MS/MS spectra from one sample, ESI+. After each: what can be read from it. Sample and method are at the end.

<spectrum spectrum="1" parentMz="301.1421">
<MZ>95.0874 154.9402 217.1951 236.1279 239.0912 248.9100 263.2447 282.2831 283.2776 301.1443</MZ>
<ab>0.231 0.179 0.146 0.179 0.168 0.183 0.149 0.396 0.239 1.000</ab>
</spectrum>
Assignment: No annotation. Retention time: 483 s.

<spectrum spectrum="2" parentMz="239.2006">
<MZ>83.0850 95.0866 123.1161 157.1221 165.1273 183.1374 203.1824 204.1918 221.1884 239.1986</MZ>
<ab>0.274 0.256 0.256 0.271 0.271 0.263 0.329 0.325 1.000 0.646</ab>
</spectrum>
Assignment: Ion C15H27O2+, likely [M+H]+ of C15H26O2; structure open. Confidence 0.70. Retention time: 484 s.
Peak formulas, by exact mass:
239.1986 precursor
221.1884 C15H25O+ (H2O lost)
183.1374 C11H19O2+ (C4H8 lost)
165.1273 C11H17O+ (C4H10O lost)
157.1221 C9H17O2+ (C6H10 lost)
123.1161 C9H15+ (C6H12O2 lost)
95.0866 C7H11+ (C8H16O2 lost)
83.0850 C6H11+ (C9H16O2 lost)

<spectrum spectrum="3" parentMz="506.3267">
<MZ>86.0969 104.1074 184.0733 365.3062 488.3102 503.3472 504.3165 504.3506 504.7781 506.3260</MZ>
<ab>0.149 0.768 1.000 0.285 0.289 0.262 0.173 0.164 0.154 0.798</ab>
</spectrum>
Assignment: Tentative composition C25H49NO7P+. Likely class: Glycerophospholipids. Confidence 0.81. Retention time: 484 s.
Peak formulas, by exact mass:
506.3260 precursor
488.3102 C25H47NO6P+ (H2O lost)
365.3062 C23H41O3+ (C2H8NO4P lost)
184.0733 C5H15NO4P+
104.1074 C5H14NO+
86.0969 C5H12N+

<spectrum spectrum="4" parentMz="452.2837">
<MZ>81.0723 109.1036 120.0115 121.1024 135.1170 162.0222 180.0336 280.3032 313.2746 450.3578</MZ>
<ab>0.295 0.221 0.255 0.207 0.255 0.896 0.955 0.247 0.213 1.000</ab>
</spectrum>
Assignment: Tentative composition C25H42NO4S+. Confidence 0.76. Retention time: 485 s.
Peak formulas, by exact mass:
313.2746 C19H37O3+ (C6H5NOS lost)
180.0336 C5H10NO4S+
162.0222 C5H8NO3S+
135.1170 C10H15+
120.0115 C3H6NO2S+

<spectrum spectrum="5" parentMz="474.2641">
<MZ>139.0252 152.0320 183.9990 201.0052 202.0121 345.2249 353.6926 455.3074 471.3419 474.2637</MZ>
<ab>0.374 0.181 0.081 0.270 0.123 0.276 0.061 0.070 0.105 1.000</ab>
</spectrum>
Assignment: Tentative composition C25H41NNaO4S+. Retention time: 485 s.

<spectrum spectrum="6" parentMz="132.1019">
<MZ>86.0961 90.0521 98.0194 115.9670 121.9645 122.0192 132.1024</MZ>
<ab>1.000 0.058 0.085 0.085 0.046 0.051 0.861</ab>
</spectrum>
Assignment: [M+H]+ of C6H13NO2; a weak lead is Leucine, CC(C)CC(N)C(=O)O or something close to it. Likely class: Carboxylic acids and derivatives. Confidence 0.51. Retention time: 486 s.
Peak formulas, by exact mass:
132.1024 precursor
86.0961 C5H12N+ (CH2O2 lost)
Chance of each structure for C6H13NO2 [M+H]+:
Leucine, CC(C)CC(N)C(=O)O 0.51
Isoleucine, CCC(C)C(N)C(=O)O 0.07
something else 0.42

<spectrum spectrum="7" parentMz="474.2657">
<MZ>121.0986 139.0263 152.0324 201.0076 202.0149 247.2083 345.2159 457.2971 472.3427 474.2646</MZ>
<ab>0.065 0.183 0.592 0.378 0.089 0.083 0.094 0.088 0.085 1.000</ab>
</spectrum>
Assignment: Ion C25H41NNaO4S+, likely [M+Na]+ of C25H41NO4S; structure open. Likely class: Prenol lipids. This scan alone may not settle the call. Confidence 0.76. Retention time: 486 s.
Peak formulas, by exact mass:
474.2646 precursor
247.2083 C14H31OS+
202.0149 C5H9NNaO4S+
152.0324 C5H7NNaO3+
139.0263 C6H5NO3+•
Chance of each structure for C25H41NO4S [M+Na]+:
CC(=O)NC(CS(=O)CC=C(C)CCC=C(C)CCC=C(C)CCC=C(C)C)C(=O)O 0.35
something else 0.65

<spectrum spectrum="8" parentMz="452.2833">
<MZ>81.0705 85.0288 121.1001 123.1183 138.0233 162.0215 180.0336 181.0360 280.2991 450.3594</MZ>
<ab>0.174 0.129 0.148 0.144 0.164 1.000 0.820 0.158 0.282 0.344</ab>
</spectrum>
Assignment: Tentatively CC(=O)NC(CS(=O)CC=C(C)CCC=C(C)CCC=C(C)CCC=C(C)C)C(=O)O (C25H41NO4S, [M+H]+). Confidence 0.51. Retention time: 487 s.
Peak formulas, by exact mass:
280.2991 C19H38N+ (C6H4O4S lost)
180.0336 C5H10NO4S+
162.0215 C5H8NO3S+
121.1001 C9H13+
85.0288 C4H5O2+
81.0705 C6H9+
Chance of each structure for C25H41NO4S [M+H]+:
CC(=O)NC(CS(=O)CC=C(C)CCC=C(C)CCC=C(C)CCC=C(C)C)C(=O)O 0.51
something else 0.49

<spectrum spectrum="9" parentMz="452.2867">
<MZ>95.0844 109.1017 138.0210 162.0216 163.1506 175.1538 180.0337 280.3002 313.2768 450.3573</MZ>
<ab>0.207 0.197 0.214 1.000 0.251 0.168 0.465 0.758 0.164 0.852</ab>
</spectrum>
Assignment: Low-mass fragments fit 109.1017 C8H13+. Retention time: 487 s.

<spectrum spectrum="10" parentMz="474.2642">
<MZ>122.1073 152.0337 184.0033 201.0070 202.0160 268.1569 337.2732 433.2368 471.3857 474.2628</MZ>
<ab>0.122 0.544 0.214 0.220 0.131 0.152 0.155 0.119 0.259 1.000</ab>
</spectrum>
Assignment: Ion C25H41NNaO4S+, likely [M+Na]+ of C25H41NO4S; structure open. Likely class: Prenol lipids. This scan alone may not settle the call. Confidence 0.77. Retention time: 488 s.
Peak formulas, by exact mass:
474.2628 precursor
433.2368 C23H38NaO4S+ (C2H3N lost)
268.1569 C11H26NO4S+
202.0160 C7H8NO4S+
152.0337 C7H6NO3+
Chance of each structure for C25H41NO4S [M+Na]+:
CC(=O)NC(CS(=O)CC=C(C)CCC=C(C)CCC=C(C)CCC=C(C)C)C(=O)O 0.35
something else 0.65

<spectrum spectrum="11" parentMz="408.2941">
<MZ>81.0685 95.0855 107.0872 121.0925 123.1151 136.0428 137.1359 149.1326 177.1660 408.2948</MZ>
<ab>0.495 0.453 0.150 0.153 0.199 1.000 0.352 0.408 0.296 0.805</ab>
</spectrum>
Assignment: The ion is C24H42NO2S+. This scan alone may not settle the call. Retention time: 488 s.

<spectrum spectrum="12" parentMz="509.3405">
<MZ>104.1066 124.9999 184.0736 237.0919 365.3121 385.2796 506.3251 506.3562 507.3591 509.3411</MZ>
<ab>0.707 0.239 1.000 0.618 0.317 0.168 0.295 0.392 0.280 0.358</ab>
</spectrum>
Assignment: Tentative composition C25H51NO7P+. The selected precursor is its M+1 isotope peak. Retention time: 489 s.

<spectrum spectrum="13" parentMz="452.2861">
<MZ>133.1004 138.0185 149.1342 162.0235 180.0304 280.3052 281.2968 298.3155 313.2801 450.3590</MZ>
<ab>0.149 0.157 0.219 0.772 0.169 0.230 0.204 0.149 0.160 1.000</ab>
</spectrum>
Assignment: Tentative composition C25H42NO4S+. This scan alone may not settle the call. Retention time: 489 s.

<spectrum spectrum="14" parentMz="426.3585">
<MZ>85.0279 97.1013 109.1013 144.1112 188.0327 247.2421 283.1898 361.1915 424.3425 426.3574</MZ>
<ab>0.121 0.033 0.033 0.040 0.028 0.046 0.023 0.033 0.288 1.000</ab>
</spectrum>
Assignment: Tentative composition C25H48NO4+. Retention time: 490 s.

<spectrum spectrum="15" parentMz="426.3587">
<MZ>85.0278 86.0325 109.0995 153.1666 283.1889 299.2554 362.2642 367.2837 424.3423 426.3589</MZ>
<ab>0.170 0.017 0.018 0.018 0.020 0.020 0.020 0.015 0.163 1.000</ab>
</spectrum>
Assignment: Tentative composition C25H48NO4+. Retention time: 491 s.

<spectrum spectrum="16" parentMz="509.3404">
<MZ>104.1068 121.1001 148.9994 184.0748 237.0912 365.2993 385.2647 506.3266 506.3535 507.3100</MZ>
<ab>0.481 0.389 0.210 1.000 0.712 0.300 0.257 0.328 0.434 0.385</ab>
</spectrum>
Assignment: Low-mass fragments fit 104.1068 C5H14NO+. Often a marker: 104.1068 (choline); isomers are possible. Retention time: 491 s.

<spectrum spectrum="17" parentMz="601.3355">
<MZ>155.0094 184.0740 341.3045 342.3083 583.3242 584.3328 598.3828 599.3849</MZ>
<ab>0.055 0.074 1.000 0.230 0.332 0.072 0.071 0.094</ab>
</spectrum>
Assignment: Likely the lipid LPI 18:0 (C27H53O12P, [M+H]+). Confidence 0.78. Retention time: 492 s.
Peak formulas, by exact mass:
583.3242 C27H52O11P+ (H2O lost)
341.3045 C21H41O3+
155.0094 C3H8O5P+

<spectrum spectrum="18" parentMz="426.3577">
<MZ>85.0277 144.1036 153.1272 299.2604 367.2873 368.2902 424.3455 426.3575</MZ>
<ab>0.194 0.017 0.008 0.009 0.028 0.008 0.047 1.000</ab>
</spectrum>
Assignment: The ion is C25H48NO4+. Likely class: Fatty Acyls. This scan alone may not settle the call. Confidence 0.96. Retention time: 493 s.
Peak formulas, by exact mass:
426.3575 precursor
153.1272 C10H17O+
85.0277 C4H5O2+

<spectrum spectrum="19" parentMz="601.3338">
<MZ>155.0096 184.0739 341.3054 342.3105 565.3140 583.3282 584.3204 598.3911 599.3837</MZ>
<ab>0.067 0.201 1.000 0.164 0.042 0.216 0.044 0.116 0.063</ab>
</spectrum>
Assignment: Likely the lipid LPI 18:0 (C27H53O12P, [M+H]+). Confidence 0.78. Retention time: 493 s.
Peak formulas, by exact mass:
583.3282 C27H52O11P+ (H2O lost)
565.3140 C27H50O10P+ (2 H2O lost)
341.3054 C21H41O3+
184.0739 C9H12O4+•
155.0096 C3H8O5P+

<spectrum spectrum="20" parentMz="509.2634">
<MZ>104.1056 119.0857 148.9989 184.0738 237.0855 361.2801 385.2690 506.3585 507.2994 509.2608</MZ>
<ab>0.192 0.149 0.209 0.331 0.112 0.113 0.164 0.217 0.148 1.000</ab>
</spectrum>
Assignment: Low-mass fragments fit 119.0857 C9H11+. Retention time: 493 s.

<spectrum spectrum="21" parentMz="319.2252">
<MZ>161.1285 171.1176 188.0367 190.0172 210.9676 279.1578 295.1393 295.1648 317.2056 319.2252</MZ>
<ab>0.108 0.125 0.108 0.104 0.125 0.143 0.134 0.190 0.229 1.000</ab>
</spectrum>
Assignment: Tentative composition C20H31O3+. This scan alone may not settle the call. Retention time: 493 s.

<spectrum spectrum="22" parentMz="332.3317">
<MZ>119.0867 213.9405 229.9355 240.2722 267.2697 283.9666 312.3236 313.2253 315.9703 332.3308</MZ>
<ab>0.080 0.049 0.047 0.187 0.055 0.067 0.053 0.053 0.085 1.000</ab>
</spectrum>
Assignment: Tentative composition C23H42N+. Retention time: 495 s.

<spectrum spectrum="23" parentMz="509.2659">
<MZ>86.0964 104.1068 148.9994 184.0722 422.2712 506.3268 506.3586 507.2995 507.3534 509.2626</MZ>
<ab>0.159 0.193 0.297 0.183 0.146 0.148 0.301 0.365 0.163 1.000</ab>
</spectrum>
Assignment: Low-mass fragments fit 104.1068 C5H14NO+, 86.0964 C5H12N+. Often a marker: 104.1068 (choline); isomers are possible. Retention time: 495 s.

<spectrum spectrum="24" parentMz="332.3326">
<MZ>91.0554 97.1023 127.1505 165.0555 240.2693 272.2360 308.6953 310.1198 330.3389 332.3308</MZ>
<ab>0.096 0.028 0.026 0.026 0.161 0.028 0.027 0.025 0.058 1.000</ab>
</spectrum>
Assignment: [M]+ of C23H42N; a weak lead is Benzyl-dimethyl-tetradecylammonium, CCCCCCCCCCCCCC[N+](C)(C)Cc1ccccc1 or something close to it. Retention time: 496 s.

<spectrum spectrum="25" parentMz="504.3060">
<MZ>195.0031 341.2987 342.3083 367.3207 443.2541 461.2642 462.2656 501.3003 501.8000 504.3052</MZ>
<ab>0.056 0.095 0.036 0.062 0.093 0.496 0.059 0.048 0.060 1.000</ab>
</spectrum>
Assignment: A weak lead: LPE 18:0, C23H48NO7P, [M+Na]+. Confidence 0.52. Retention time: 498 s.
Peak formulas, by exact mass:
504.3052 precursor
461.2642 C21H43NaO7P+ (C2H5N lost)
443.2541 C21H41NaO6P+ (C2H7NO lost)
367.3207 C21H44NaO3+ (C2H4NO4P lost)
195.0031 C3H9NaO6P+

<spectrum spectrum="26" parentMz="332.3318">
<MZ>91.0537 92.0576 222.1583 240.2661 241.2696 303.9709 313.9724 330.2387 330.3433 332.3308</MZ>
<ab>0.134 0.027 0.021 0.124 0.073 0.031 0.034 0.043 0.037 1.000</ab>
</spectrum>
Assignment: [M]+ of C23H42N; a weak lead is Benzyl-dimethyl-tetradecylammonium, CCCCCCCCCCCCCC[N+](C)(C)Cc1ccccc1 or something close to it. Retention time: 498 s.

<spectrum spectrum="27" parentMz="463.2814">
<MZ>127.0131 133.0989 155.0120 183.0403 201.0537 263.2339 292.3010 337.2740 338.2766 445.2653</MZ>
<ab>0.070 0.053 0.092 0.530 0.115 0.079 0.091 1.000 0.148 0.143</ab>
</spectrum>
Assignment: [M+H]+ of C23H43O7P; a weak lead is CCCCCC=CCC=CCCCCCCCC(=O)OCC(O)COP(=O)(O)OCC or something close to it. This scan alone may not settle the call. Confidence 0.66. Retention time: 502 s.
Peak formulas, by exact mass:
337.2740 C21H37O3+ (C2H7O4P lost)
201.0537 C12H9O3+
Chance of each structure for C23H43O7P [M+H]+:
CCCCCC=CCC=CCCCCCCCC(=O)OCC(O)COP(=O)(O)OCC 0.66
something else 0.34

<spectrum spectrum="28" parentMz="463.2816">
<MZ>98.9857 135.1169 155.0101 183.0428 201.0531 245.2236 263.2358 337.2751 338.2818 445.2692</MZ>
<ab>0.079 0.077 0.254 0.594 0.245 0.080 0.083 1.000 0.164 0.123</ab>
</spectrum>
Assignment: [M+H]+ of C23H43O7P; a weak lead is CCCCCC=CCC=CCCCCCCCC(=O)OCC(O)COP(=O)(O)OCC or something close to it. Likely class: Glycerophospholipids. Confidence 0.52. Retention time: 503 s.
Peak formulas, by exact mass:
445.2692 C23H42O6P+ (H2O lost)
337.2751 C21H37O3+ (C2H7O4P lost)
263.2358 C18H31O+
201.0531 C5H14O6P+
155.0101 C3H8O5P+
135.1169 C10H15+
Chance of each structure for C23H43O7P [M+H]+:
CCCCCC=CCC=CCCCCCCCC(=O)OCC(O)COP(=O)(O)OCC 0.41
CCCCCC=CCC=CCCCCCCCC(=O)OC(CO)COP(=O)(O)OCC (in silico) 0.05
something else 0.54

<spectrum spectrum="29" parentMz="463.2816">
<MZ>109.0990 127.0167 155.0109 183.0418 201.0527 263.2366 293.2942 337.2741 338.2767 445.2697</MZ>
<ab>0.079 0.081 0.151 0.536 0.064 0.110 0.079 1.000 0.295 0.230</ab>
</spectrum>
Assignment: Likely CCCCCC=CCC=CCCCCCCCC(=O)OCC(O)COP(=O)(O)OCC or a close isomer (C23H43O7P, [M+H]+). Likely class: Glycerophospholipids. Confidence 0.72. Retention time: 505 s.
Peak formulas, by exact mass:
445.2697 C23H42O6P+ (H2O lost)
337.2741 C21H37O3+ (C2H7O4P lost)
263.2366 C18H31O+
201.0527 C5H14O6P+
183.0418 C5H12O5P+
155.0109 C3H8O5P+
Chance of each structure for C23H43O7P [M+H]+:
CCCCCC=CCC=CCCCCCCCC(=O)OCC(O)COP(=O)(O)OCC 0.72
something else 0.28

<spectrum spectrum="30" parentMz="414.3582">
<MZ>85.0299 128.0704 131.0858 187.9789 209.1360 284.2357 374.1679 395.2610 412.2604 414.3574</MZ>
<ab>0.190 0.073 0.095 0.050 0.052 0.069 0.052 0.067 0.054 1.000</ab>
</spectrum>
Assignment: Tentative composition C24H48NO4+. Retention time: 505 s.

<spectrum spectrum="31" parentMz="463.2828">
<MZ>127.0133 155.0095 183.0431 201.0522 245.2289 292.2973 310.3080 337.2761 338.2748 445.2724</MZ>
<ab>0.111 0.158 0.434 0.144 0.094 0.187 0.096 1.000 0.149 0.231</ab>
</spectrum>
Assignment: Likely CCCCCC=CCC=CCCCCCCCC(=O)OCC(O)COP(=O)(O)OCC or a close isomer (C23H43O7P, [M+H]+). Likely class: Glycerophospholipids. Confidence 0.71. Retention time: 506 s.
Peak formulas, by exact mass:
445.2724 C23H42O6P+ (H2O lost)
337.2761 C21H37O3+ (C2H7O4P lost)
201.0522 C5H14O6P+
183.0431 C12H7O2+
155.0095 C3H8O5P+
Chance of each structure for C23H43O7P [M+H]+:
CCCCCC=CCC=CCCCCCCCC(=O)OCC(O)COP(=O)(O)OCC 0.71
something else 0.29

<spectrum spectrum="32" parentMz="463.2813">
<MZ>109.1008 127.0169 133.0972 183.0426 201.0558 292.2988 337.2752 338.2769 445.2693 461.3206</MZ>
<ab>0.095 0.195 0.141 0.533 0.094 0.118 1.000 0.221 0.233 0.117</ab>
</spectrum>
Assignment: Likely CCCCCC=CCC=CCCCCCCCC(=O)OCC(O)COP(=O)(O)OCC or a close isomer (C23H43O7P, [M+H]+). Likely class: Glycerophospholipids. Confidence 0.77. Retention time: 507 s.
Peak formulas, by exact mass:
445.2693 C23H42O6P+ (H2O lost)
337.2752 C21H37O3+ (C2H7O4P lost)
201.0558 C12H9O3+
183.0426 C5H12O5P+
109.1008 C8H13+
Chance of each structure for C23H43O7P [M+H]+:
CCCCCC=CCC=CCCCCCCCC(=O)OCC(O)COP(=O)(O)OCC 0.77
something else 0.23

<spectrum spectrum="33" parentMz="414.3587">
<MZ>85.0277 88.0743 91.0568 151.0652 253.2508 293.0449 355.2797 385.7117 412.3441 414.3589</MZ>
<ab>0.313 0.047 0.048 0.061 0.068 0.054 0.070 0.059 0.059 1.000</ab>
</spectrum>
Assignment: Tentative composition C24H48NO4+. Retention time: 508 s.

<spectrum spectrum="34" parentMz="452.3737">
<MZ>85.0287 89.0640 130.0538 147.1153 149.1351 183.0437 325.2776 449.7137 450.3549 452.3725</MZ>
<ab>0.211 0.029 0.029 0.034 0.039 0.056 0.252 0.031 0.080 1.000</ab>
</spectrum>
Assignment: Low-mass fragments fit 85.0287 C4H5O2+. Ranked ion formulas (unconfirmed): C27H50NO4+, score 0.38. Retention time: 509 s.

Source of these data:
Organism: Mus musculus
Acquired on: maXis
Preparation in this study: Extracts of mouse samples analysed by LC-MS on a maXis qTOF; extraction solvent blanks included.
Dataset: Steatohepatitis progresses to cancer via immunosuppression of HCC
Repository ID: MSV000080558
